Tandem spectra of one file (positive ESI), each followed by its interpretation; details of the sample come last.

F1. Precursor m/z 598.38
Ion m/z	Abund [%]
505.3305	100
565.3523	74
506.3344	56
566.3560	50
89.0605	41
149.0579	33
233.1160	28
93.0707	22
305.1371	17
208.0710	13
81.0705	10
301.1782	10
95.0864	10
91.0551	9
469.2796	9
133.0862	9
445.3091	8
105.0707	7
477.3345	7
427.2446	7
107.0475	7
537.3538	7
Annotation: By mass alone: 105.0707 C8H9+, 95.0864 C7H11+, 93.0707 C7H9+, 91.0551 C7H7+, 89.0605 C4H9O2+, 81.0705 C6H9+. Often a marker: 89.0605 (polyethylene glycol unit); isomers are possible. Formula: undetermined. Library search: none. Retention 7.0 min.

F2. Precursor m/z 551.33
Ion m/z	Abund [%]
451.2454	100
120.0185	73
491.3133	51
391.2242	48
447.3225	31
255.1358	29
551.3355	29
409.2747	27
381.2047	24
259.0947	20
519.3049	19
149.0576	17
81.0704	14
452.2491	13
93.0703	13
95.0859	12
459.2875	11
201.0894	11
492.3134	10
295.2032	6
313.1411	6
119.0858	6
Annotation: By mass alone: 119.0858 C9H11+, 95.0859 C7H11+, 93.0703 C7H9+, 81.0704 C6H9+. Formula: undetermined. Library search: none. Retention 7.1 min.

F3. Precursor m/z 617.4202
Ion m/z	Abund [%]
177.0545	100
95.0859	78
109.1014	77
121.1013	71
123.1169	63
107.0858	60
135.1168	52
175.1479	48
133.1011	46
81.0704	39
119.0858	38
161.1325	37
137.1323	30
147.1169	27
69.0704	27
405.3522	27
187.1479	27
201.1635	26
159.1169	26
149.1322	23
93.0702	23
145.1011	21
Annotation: By mass alone: 161.1325 C12H17+, 159.1169 C12H15+, 149.1322 C11H17+, 137.1323 C10H17+, 119.0858 C9H11+, 109.1014 C8H13+, 107.0858 C8H11+, 95.0859 C7H11+, 93.0702 C7H9+, 81.0704 C6H9+, 69.0704 C5H9+. Formula: undetermined. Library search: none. Retention 7.1 min.

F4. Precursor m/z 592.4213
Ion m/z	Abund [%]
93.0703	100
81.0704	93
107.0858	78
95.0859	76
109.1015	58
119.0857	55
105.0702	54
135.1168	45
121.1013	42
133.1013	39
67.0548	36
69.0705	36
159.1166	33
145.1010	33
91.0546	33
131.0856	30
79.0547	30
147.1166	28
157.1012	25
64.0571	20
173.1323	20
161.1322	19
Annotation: By mass alone: 173.1323 C13H17+, 161.1322 C12H17+, 159.1166 C12H15+, 157.1012 C12H13+, 131.0856 C10H11+, 119.0857 C9H11+, 109.1015 C8H13+, 107.0858 C8H11+, 105.0702 C8H9+, 95.0859 C7H11+, 93.0703 C7H9+, 91.0546 C7H7+, 81.0704 C6H9+, 79.0547 C6H7+, 69.0705 C5H9+, 67.0548 C5H7+. Often a marker: 91.0546 (benzyl or tropylium); isomers are possible. Formula: undetermined. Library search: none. Retention 7.1 min.

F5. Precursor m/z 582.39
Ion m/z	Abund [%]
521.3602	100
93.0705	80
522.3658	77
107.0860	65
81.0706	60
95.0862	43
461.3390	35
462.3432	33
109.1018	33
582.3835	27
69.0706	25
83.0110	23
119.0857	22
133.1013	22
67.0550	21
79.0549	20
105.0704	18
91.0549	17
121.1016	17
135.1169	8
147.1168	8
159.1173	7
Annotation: By mass alone: 159.1173 C12H15+, 119.0857 C9H11+, 109.1018 C8H13+, 107.0860 C8H11+, 105.0704 C8H9+, 95.0862 C7H11+, 93.0705 C7H9+, 91.0549 C7H7+, 81.0706 C6H9+, 79.0549 C6H7+, 69.0706 C5H9+, 67.0550 C5H7+. Often a marker: 91.0549 (benzyl or tropylium); isomers are possible. Formula: undetermined. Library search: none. Retention 7.0 min.

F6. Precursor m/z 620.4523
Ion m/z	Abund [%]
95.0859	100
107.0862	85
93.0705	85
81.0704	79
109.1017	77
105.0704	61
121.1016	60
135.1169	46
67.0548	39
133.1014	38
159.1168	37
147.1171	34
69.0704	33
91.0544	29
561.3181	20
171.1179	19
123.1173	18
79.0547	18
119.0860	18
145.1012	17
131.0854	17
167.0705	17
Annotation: By mass alone: 171.1179 C13H15+, 159.1168 C12H15+, 131.0854 C10H11+, 119.0860 C9H11+, 109.1017 C8H13+, 107.0862 C8H11+, 105.0704 C8H9+, 95.0859 C7H11+, 93.0705 C7H9+, 91.0544 C7H7+, 81.0704 C6H9+, 79.0547 C6H7+, 69.0704 C5H9+, 67.0548 C5H7+. Often a marker: 91.0544 (benzyl or tropylium); isomers are possible. Formula: undetermined. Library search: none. Retention 7.1 min.

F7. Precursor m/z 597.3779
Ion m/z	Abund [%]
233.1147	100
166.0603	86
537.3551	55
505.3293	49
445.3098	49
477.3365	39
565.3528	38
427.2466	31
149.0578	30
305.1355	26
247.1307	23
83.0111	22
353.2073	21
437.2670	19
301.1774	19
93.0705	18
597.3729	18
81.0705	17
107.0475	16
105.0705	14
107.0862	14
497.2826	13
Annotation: By mass alone: 107.0862 C8H11+, 105.0705 C8H9+, 93.0705 C7H9+, 81.0705 C6H9+. Formula: undetermined. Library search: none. Retention 6.9 min.

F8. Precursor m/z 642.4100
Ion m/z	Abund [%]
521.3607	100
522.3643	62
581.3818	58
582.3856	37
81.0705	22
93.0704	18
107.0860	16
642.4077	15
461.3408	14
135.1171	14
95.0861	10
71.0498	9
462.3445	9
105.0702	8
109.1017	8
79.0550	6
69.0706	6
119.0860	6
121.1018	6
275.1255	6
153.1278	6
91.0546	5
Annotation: By mass alone: 153.1278 C10H17O+, 119.0860 C9H11+, 109.1017 C8H13+, 107.0860 C8H11+, 105.0702 C8H9+, 95.0861 C7H11+, 93.0704 C7H9+, 91.0546 C7H7+, 81.0705 C6H9+, 79.0550 C6H7+, 71.0498 C4H7O+, 69.0706 C5H9+. Formula: undetermined. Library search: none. Retention 6.9 min.

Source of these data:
Organism: Euphorbiaceae
Mass spectrometer: Q-Exactive Plus
Preparation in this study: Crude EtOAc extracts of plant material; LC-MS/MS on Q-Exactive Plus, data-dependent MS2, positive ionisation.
Extract: ethyl acetate
Method: Q-Exactive Plus, ddMS2, positive mode
Material: plant crude extract
Setting: New Caledonia
Data set: New Caledonian Euphorbiaceae part2
Repository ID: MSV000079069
